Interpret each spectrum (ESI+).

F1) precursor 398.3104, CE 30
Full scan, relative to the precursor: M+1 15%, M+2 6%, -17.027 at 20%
strong (>30%): 59.0492 [C3H7O+] 92.0108
medium (5-30%): 103.0757 [C5H11O2+] 89.0595 [C4H9O2+] 115.1115 [C7H15O+] 101.0965 [C6H13O+] 57.0700 [C4H9+] 159.1377 [C9H19O2+] 294.2568 68.0248 101.0594 [C5H9O2+] 63.9596 98.0288 57.0422
Likely formula C19H40O7 ([M+NH4]+, ion C19H44NO7+). (p = 0.81). Retention 3.0 min.

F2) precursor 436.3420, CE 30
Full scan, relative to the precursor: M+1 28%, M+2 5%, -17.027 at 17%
strong (>30%): 149.0231 [C8H5O3+]
medium (5-30%): 71.0855 [C5H11+] 167.0332 [C8H7O4+] 57.0699 [C4H9+] 92.0087
weak (<5%): 254.2850
Likely formula C26H42O4 ([M+NH4]+, ion C26H46NO4+). Class: Benzene and substituted derivatives. (p = 0.92). Retention 3.4 min.
Ranked candidates for C26H42O4 [M+NH4]+: Dinonyl phthalate, CCCCCCCCCOC(=O)c1ccccc1C(=O)OCCCCCCCCC 0.11 | Octyl decyl phthalate, CCCCCCCCCCOC(=O)c1ccccc1C(=O)OCCCCCCCC 0.05 | 1-O-heptyl 2-O-undecyl benzene-1,2-dicarboxylate, CCCCCCCCCCCOC(=O)c1ccccc1C(=O)OCCCCCCC 0.04 | bis(2-ethylheptyl) benzene-1,2-dicarboxylate, CCCCCC(CC)COC(=O)c1ccccc1C(=O)OCC(CC)CCCCC 0.03 | something else 0.77

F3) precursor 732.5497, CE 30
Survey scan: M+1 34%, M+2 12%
strong (>30%): 59.0492 [C3H7O+]
medium (5-30%): 117.0904 [C6H13O2+] 89.0595 [C4H9O2+ (*COC(C)CO)] 57.0335 [C3H5O+] 103.0754 [C5H11O2+ (*C(C)OCC(C)O)] 184.0731 101.0957 [C6H13O+] 145.1221 [C8H17O2+] 73.0283 [C3H5O2+] 337.3468 [C23H45O+]
weak (<5%): 67.9584 133.0865 [C6H13O3+] 60.0038
Likely PPG (12), CC(O)COC(C)COC(C)COC(C)COC(C)COC(C)COC(C)COC(C)COC(C)COC(C)COC(C)COC(C)CO (C36H74O13, [M+NH4]+). Class: Organooxygen compounds. (p = 0.89). Retention 3.1 min.
Ranked candidates for C36H74O13 [M+NH4]+: PPG (12), CC(O)COC(C)COC(C)COC(C)COC(C)COC(C)COC(C)COC(C)COC(C)COC(C)COC(C)COC(C)CO 0.89 | something else 0.11

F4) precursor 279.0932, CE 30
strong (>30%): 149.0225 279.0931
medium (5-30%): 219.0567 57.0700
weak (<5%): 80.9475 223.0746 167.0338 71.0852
Ion formula probably C18H16OP+. This spectrum alone may not be enough to confirm it. Much of the strong signal is not assigned to this ion. The spectrum may be mixed. Retention 3.3 min.

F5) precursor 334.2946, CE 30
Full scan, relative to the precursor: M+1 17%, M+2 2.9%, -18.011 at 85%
strong (>30%): 334.2942 [C18H40NO4+ precursor] 242.2476 [C15H32NO+ (C3H8O3 lost)]
medium (5-30%): 286.2737 [C17H36NO2+ (CH4O2 lost)] 246.1624
weak (<5%): 98.0279 115.9458 102.9024 67.9411 60.0295
Ion formula probably C18H40NO4+. (p = 0.75). Retention 3.1 min.
Ranked candidates for C18H36O4 [M+NH4]+: 9,10-Dihydroxystearic acid, CCCCCCCCC(O)C(O)CCCCCCCC(=O)O 0.30 | something else 0.70

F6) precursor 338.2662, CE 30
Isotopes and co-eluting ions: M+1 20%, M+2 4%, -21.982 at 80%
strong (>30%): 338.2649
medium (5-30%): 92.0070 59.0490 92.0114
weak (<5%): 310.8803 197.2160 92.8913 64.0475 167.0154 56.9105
The ion is C18H37NNaO3+. This ion alone may not settle the call. Retention 3.1 min.

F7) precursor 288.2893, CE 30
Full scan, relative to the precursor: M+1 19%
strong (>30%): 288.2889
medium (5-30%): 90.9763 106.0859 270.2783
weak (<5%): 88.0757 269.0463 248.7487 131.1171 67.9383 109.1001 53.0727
Ion formula probably C17H38NO2+. Retention 3.2 min.

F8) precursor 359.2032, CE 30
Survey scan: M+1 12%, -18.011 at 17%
strong (>30%): 177.0875
medium (5-30%): 207.0981 279.2320 92.0067 92.0124 296.2570
weak (<5%): 182.1569 240.8169 302.1138 81.0698 [C6H9+]
The ion is C14H27N6O5+. Class: Organonitrogen compounds. This scan alone may not settle the call. (p = 0.95). Retention 3.0 min.
Ranked candidates for C14H28N6O6 [M+H-H2O]+: COCN(CO)c1nc(N(COC)COC)nc(N(COC)COC)n1 0.30 | something else 0.70

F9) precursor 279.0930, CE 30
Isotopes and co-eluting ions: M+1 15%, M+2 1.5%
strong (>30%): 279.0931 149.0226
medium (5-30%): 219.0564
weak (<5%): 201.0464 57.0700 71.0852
Ion formula probably C18H16OP+. Retention 3.1 min.

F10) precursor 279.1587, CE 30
strong (>30%): 149.0231 [C8H5O3+ (C8H18O lost)]
medium (5-30%): 219.0564 57.0698 [C4H9+] 71.0855 [C5H11+]
[M+H]+ of C16H22O4; probably Dibutyl phthalate, CCCCOC(=O)c1ccccc1C(=O)OCCCC or a near isomer. Class: Benzene and substituted derivatives. (p = 0.81) The spectrum may be mixed. Retention 3.3 min.
Ranked candidates for C16H22O4 [M+H]+: Dibutyl phthalate, CCCCOC(=O)c1ccccc1C(=O)OCCCC 0.81 | Diisobutyl phthalate, CC(C)COC(=O)c1ccccc1C(=O)OCC(C)C 0.06 | something else 0.13

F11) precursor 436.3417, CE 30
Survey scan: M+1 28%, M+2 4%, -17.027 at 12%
strong (>30%): 149.0230 [C8H5O3+]
medium (5-30%): 167.0333 [C8H7O4+] 71.0856 [C5H11+] 57.0699 [C4H9+] 92.0081
Likely formula C26H42O4 ([M+NH4]+, ion C26H46NO4+). Class: Benzene and substituted derivatives. (p = 0.92). Retention 3.2 min.
Ranked candidates for C26H42O4 [M+NH4]+: Dinonyl phthalate, CCCCCCCCCOC(=O)c1ccccc1C(=O)OCCCCCCCCC 0.11 | Octyl decyl phthalate, CCCCCCCCCCOC(=O)c1ccccc1C(=O)OCCCCCCCC 0.05 | 1-O-heptyl 2-O-undecyl benzene-1,2-dicarboxylate, CCCCCCCCCCCOC(=O)c1ccccc1C(=O)OCCCCCCC 0.04 | bis(2-ethylheptyl) benzene-1,2-dicarboxylate, CCCCCC(CC)COC(=O)c1ccccc1C(=O)OCC(CC)CCCCC 0.03 | something else 0.77

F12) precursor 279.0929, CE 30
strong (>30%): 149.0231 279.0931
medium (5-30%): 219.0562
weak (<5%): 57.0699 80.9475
Ion formula probably C18H16OP+. Much of the strong signal is not assigned to this ion. The spectrum may be mixed. Retention 3.2 min.

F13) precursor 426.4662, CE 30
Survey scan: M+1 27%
strong (>30%): 426.4653 [C28H60NO+ precursor]
weak (<5%): 142.1588 [C9H20N+] 59.0490 [C3H7O+] 186.2211 [C12H28N+] 92.0074 326.3406 [C21H44NO+ (C7H16 lost)] 370.4023 [C24H52NO+ (C4H8 lost)] 171.1373 368.3883 [C24H50NO+ (C4H10 lost)] 352.3904 176.9505 89.8948
Likely formula C28H60NO ([M]+, ion C28H60NO+). (p = 0.88). Retention 3.1 min.
Ranked candidates for C28H60NO [M]+: CCCC[N+](CCCC)(CCCC)CCCCCCCCCCCCCCCCO (in silico) 0.20 | something else 0.80

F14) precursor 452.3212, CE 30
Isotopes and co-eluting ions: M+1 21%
strong (>30%): 163.1324 [C8H19O3+ (*OCCOCCOCCCC)] 155.0695 [C8H11O3+] 89.0594 [C4H9O2+] 145.1221 [C8H17O2+ (*CCOCCOCCCC)] 255.1589
medium (5-30%): 107.0703 [C4H11O3+] 217.1061 [C10H17O5+] 57.0699 [C4H9+ (*CCCC)] 418.3361 221.9108 266.0331 62.9086 128.9769 51.9230
Likely Bis[2-(2-butoxyethoxy)ethyl] hexandioate, CCCCOCCOCCOC(=O)CCCCC(=O)OCCOCCOCCCC (C22H42O8, [M+NH4]+). (p = 0.75). Retention 3.1 min.
Ranked candidates for C22H42O8 [M+NH4]+: Bis[2-(2-butoxyethoxy)ethyl] hexandioate, CCCCOCCOCCOC(=O)CCCCC(=O)OCCOCCOCCCC 0.75 | something else 0.25

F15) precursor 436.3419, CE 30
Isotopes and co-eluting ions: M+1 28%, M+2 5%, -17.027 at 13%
strong (>30%): 149.0230 [C8H5O3+]
medium (5-30%): 167.0338 [C8H7O4+] 71.0855 [C5H11+] 57.0698 [C4H9+]
Likely formula C26H42O4 ([M+NH4]+, ion C26H46NO4+). Class: Benzene and substituted derivatives. (p = 0.92). Retention 3.3 min.
Ranked candidates for C26H42O4 [M+NH4]+: Dinonyl phthalate, CCCCCCCCCOC(=O)c1ccccc1C(=O)OCCCCCCCCC 0.11 | Octyl decyl phthalate, CCCCCCCCCCOC(=O)c1ccccc1C(=O)OCCCCCCCC 0.05 | 1-O-heptyl 2-O-undecyl benzene-1,2-dicarboxylate, CCCCCCCCCCCOC(=O)c1ccccc1C(=O)OCCCCCCC 0.04 | bis(2-ethylheptyl) benzene-1,2-dicarboxylate, CCCCCC(CC)COC(=O)c1ccccc1C(=O)OCC(CC)CCCCC 0.03 | something else 0.77

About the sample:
Organism or sample type: Mus musculus
Mass spectrometer: Thermo Q Exactive Orbitrap
Preparation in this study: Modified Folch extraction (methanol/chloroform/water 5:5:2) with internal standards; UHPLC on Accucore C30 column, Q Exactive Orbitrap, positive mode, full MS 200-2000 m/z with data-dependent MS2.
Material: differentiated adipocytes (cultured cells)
Genotype: wild type
Treatment: odd-chain fatty acid mix (FA 15:0, FA 17:0)
Dose: 100 uM
Time: 96 h
Strain: 3T3-L1
Study: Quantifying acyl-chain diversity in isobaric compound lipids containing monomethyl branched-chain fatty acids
